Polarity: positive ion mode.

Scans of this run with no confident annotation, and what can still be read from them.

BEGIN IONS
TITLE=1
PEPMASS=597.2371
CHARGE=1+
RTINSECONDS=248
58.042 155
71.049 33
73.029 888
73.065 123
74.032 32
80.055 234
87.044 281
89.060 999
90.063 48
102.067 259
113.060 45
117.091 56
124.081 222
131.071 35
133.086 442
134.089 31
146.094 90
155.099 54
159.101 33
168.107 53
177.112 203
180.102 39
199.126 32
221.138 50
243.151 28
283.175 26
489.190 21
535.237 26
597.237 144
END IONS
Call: [M+Na]+ of C33H35FN2O6, probably para-Hydroxyatorvastatin, CC(C)c1c(C(=O)Nc2ccc(O)cc2)c(-c2ccccc2)c(-c2ccc(F)cc2)n1CCC(O)CC(O)CC(=O)O. Class: Pyrroles. Another ion of the same compound would help confirm this.
Peak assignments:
m/z 73.029 C3H5O2+
m/z 73.065 C4H9O+
m/z 87.044 C4H7O2+
m/z 113.060 C6H9O2+
m/z 117.091 C6H13O2+
m/z 146.094 C8H13NNa+
m/z 597.237 C33H35FN2NaO6+ (precursor)

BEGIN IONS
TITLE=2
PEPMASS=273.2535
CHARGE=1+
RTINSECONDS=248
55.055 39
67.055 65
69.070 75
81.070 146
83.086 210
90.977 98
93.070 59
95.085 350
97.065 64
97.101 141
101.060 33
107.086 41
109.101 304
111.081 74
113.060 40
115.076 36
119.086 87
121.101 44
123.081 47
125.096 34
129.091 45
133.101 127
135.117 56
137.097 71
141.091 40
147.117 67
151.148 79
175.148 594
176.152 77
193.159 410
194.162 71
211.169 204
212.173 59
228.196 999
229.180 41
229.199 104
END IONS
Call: Ranked ion formulas (unconfirmed): C15H33N2O2+ 0.12. Precursor loses C2H7N to 228.196. Small ions: 151.148 C11H19+, 109.101 C8H13+, 97.101 C7H13+, 95.085 C7H11+, 83.086 C6H11+, 81.070 C6H9+, 69.070 C5H9+, 67.055 C5H7+.

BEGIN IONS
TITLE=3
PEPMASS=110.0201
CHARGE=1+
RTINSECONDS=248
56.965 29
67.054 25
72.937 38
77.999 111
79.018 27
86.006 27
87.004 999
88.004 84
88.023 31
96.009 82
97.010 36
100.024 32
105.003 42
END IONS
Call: Probably not a sample metabolite as such: magnesium adduct ion, MgC2H4N3O+. A better scan would help confirm this.
